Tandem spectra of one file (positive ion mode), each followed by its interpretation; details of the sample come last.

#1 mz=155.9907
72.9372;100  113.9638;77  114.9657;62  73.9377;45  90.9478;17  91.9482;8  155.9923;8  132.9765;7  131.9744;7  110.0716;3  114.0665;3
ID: Reads as inorganic or metal-containing ion. (p = 0.80). tR 6.0 min.

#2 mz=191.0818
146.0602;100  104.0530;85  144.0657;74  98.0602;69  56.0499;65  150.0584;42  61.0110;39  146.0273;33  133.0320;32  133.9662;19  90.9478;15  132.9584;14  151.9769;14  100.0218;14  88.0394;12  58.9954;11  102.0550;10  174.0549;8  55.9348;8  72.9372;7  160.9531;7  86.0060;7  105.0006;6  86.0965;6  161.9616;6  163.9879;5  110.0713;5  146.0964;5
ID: Ion formula probably C10H11N2O2+. This ion alone may not settle the call. Much of the strong signal is not assigned to this ion. tR 1.5 min.

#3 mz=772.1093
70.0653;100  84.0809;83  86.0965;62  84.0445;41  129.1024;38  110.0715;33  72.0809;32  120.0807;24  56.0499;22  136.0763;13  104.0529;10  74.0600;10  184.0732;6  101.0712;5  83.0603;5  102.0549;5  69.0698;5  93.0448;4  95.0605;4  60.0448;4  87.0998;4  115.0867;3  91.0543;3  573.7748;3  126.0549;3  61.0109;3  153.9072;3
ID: By mass alone: 136.0763 C8H10NO+, 129.1024 C6H13N2O+, 120.0807 C8H10N+, 110.0715 C5H8N3+, 101.0712 C4H9N2O+, 86.0965 C5H12N+, 84.0809 C5H10N+, 84.0445 C4H6NO+, 74.0600 C3H8NO+, 72.0809 C4H10N+, 70.0653 C4H8N+, 56.0499 C3H6N+. Possible markers: 120.0807 (phenylalanine immonium), 110.0715 (histidine immonium), 84.0809 (lysine or pipecolate immonium). No confident formula. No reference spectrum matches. tR 6.0 min.

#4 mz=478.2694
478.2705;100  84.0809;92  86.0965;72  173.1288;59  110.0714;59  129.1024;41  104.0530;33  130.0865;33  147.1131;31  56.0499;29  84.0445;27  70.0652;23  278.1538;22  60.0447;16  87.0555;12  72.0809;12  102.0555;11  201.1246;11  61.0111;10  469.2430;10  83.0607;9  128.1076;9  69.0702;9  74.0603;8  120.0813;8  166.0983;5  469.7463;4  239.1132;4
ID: Likely formula C20H39N5O6S ([M+H]+, ion C20H40N5O6S+). Class: Polypeptides. (p = 0.83). tR 1.5 min.
Chance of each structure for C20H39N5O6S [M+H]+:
- CCC(C)C(NC(=O)C(N)CO)C(=O)NC(CCSC)C(=O)NC(CCCCN)C(=O)O (in silico) 6%
- CSCCC(NC(=O)C(CC(C)C)NC(=O)C(N)CO)C(=O)NC(CCCCN)C(=O)O (in silico) 4%
- other 90%
Annotated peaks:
- 478.2705 precursor
- 278.1538 C11H24N3O3S+
- 173.1288 C8H17N2O2+
- 166.0983 C8H12N3O+
- 147.1131 C6H15N2O2+
- 130.0865 C6H12NO2+
- 129.1024 C6H13N2O+
- 128.1076 C7H14NO+
- 120.0813 C8H10N+
- 110.0714 C5H8N3+
- 104.0530 C4H10NS+
- 102.0555 C4H8NO2+
- 87.0555 C3H7N2O+
- 86.0965 C5H12N+
- 84.0809 C5H10N+
- 84.0445 C4H6NO+
- 83.0607 C4H7N2+
- 74.0603 C3H8NO+
- 72.0809 C4H10N+
- 70.0652 C4H8N+
- 69.0702 C5H9+
- 61.0111 C2H5S+
- 60.0447 C2H6NO+
- 56.0499 C3H6N+

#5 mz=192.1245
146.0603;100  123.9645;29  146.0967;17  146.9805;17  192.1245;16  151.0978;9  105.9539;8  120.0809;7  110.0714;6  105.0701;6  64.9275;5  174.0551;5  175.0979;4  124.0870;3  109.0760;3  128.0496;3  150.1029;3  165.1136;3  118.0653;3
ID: Ion formula probably C9H14N5+. Much of the strong signal is not assigned to this ion. tR 3.7 min.

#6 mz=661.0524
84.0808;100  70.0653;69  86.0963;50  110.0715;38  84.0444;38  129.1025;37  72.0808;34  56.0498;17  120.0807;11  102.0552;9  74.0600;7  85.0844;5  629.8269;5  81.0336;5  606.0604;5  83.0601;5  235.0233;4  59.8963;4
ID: By mass alone: 129.1025 C6H13N2O+, 120.0807 C8H10N+, 110.0715 C5H8N3+, 102.0552 C4H8NO2+, 86.0963 C5H12N+, 84.0808 C5H10N+, 84.0444 C4H6NO+, 81.0336 C5H5O+, 74.0600 C3H8NO+, 72.0808 C4H10N+, 70.0653 C4H8N+, 56.0498 C3H6N+. Possible markers: 110.0715 (histidine immonium), 86.0963 (leucine or isoleucine immonium), 84.0808 (lysine or pipecolate immonium). No confident formula. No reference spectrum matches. tR 6.2 min.

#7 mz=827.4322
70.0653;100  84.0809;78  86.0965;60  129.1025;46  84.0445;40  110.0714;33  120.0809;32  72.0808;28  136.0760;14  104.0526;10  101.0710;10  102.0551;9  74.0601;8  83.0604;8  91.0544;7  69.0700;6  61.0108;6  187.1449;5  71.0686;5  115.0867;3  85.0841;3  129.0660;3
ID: By mass alone: 136.0760 C8H10NO+, 129.1025 C6H13N2O+, 120.0809 C8H10N+, 110.0714 C5H8N3+, 102.0551 C4H8NO2+, 101.0710 C4H9N2O+, 91.0544 C7H7+, 86.0965 C5H12N+, 84.0809 C5H10N+, 84.0445 C4H6NO+, 83.0604 C4H7N2+, 74.0601 C3H8NO+, 72.0808 C4H10N+, 70.0653 C4H8N+, 69.0700 C5H9+. Possible markers: 120.0809 (phenylalanine immonium), 110.0714 (histidine immonium), 86.0965 (leucine or isoleucine immonium). No confident formula. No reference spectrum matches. tR 6.1 min.

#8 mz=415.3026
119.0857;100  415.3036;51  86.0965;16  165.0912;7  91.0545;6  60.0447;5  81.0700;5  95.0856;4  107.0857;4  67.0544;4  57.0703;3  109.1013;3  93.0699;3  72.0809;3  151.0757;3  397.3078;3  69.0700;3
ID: By mass alone: 119.0857 C9H11+, 91.0545 C7H7+, 86.0965 C5H12N+, 60.0447 C2H6NO+. Possible markers: 86.0965 (leucine or isoleucine immonium). No confident formula. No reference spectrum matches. tR 3.1 min.

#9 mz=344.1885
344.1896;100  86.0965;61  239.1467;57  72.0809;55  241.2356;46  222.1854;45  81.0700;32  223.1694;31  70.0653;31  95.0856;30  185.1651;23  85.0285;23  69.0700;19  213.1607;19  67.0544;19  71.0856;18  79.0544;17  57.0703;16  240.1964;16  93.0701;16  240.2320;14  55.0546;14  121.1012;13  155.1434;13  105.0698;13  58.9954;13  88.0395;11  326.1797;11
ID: Ion formula probably C17H30NO4S+. (p = 0.69). tR 2.7 min.
Annotated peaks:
- 344.1896 precursor
- 326.1797 C17H28NO3S+ (loss of H2O)
- 240.2320 C15H30NO+
- 240.1964 C14H26NO2+
- 239.1467 C14H23OS+
- 223.1694 C14H23O2+
- 222.1854 C14H24NO+
- 155.1434 C10H19O+
- 121.1012 C9H13+
- 105.0698 C8H9+
- 95.0856 C7H11+
- 93.0701 C7H9+
- 88.0395 C3H6NO2+
- 86.0965 C5H12N+
- 85.0285 C4H5O2+
- 81.0700 C6H9+
- 79.0544 C6H7+
- 72.0809 C4H10N+
- 71.0856 C5H11+
- 70.0653 C4H8N+
- 69.0700 C5H9+
- 67.0544 C5H7+
- 58.9954 C2H3S+
- 57.0703 C4H9+
- 55.0546 C4H7+

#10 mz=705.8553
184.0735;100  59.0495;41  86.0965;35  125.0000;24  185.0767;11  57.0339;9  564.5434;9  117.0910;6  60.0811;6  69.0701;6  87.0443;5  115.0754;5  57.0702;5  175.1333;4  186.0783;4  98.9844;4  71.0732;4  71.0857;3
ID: By mass alone: 117.0910 C6H13O2+, 115.0754 C6H11O2+, 87.0443 C4H7O2+, 86.0965 C5H12N+, 69.0701 C5H9+, 60.0811 C3H10N+, 59.0495 C3H7O+, 57.0339 C3H5O+. No confident formula. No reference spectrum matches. tR 4.0 min.

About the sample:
Organism: Mus musculus
Acquired on: Q Exactive
Material: cecum tissue
Health: Chagas disease
Time: 12 days post infection
Method: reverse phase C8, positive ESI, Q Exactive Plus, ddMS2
Treatment: Trypanosoma cruzi infection
Project: Mice GIMap Large-Intestine Positive
